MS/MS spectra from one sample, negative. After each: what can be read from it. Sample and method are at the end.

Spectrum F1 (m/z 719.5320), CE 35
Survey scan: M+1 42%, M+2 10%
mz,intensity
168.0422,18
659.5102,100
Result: Tentative composition C38H76N2O8P-. Eluted at 318 s.
Annotated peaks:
- 659.5102 C36H72N2O6P- loss of C2H4O2
- 168.0422 C4H11NO4P-

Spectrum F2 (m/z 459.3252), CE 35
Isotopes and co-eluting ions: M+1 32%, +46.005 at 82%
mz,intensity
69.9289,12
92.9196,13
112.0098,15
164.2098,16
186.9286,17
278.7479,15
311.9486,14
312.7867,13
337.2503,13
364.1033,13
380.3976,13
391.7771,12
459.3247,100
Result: Tentative composition C32H43O2-. This ion alone may not settle the call. Much of the strong signal is not assigned to this ion. Eluted at 318 s.

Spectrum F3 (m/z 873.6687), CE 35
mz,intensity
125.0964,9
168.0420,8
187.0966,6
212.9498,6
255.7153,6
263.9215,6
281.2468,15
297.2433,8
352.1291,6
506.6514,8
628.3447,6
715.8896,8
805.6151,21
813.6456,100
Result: Probably SM 42:2;O3, C47H93N2O7P, as [M+HCOO]-. This scan alone may not settle the call. The spectrum may be mixed. Eluted at 319 s.
Annotated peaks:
- 813.6456 C46H90N2O7P- loss of C2H4O2
- 352.1291 C17H23NO5P-
- 281.2468 C18H33O2-
- 187.0966 C9H15O4-
- 168.0420 C4H11NO4P-
- 125.0964 C8H13O-

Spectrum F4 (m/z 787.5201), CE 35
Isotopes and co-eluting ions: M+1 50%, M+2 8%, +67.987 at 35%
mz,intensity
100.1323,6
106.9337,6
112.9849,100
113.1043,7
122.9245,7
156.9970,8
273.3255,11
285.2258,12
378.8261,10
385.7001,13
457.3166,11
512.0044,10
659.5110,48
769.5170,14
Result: Tentative composition C39H77N2NaO10P-. This ion alone may not settle the call. Eluted at 321 s.
Annotated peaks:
- 112.9849 C2H2NaO4-

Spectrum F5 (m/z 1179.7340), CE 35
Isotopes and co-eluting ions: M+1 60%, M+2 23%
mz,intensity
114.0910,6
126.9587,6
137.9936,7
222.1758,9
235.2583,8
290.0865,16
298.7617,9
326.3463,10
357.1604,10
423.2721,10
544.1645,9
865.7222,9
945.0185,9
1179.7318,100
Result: Ion C59H107N2O21-, likely [M-H]- of C59H108N2O21; structure open. Eluted at 322 s.

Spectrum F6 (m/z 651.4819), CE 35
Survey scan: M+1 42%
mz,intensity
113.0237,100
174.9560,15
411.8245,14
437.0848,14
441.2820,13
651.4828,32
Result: Tentative composition C38H67O8-. Eluted at 325 s.
Annotated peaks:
- 651.4828 C38H67O8- precursor
- 441.2820 C24H41O7-
- 113.0237 C5H5O3-

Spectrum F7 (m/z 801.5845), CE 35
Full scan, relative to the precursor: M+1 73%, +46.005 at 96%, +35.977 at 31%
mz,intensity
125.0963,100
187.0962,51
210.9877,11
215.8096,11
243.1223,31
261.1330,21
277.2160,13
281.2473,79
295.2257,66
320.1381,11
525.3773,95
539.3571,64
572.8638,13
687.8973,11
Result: Tentative composition C48H81O9-. Eluted at 327 s.
Annotated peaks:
- 539.3571 C30H51O8-
- 525.3773 C30H53O7-
- 295.2257 C18H31O3-
- 281.2473 C18H33O2-
- 277.2160 C18H29O2-
- 261.1330 C12H21O6-
- 243.1223 C12H19O5-
- 187.0962 C9H15O4-
- 125.0963 C8H13O-

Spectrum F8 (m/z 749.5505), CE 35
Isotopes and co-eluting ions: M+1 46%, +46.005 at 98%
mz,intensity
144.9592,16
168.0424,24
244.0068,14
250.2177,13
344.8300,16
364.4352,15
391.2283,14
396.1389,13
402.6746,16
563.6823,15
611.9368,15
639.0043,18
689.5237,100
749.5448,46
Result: Tentative composition C39H78N2O9P-. This scan alone may not settle the call. Eluted at 328 s.

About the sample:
Organism or sample type: Homo sapiens
Mass spectrometer: Obitrap ID-X Tribrid
Method: HILIC, negative ESI, metabolomics
Clinical group: deceased body donor
Decomposition stage: Skeletonised
Material: tibial bone
Time: 872 days post-mortem
Data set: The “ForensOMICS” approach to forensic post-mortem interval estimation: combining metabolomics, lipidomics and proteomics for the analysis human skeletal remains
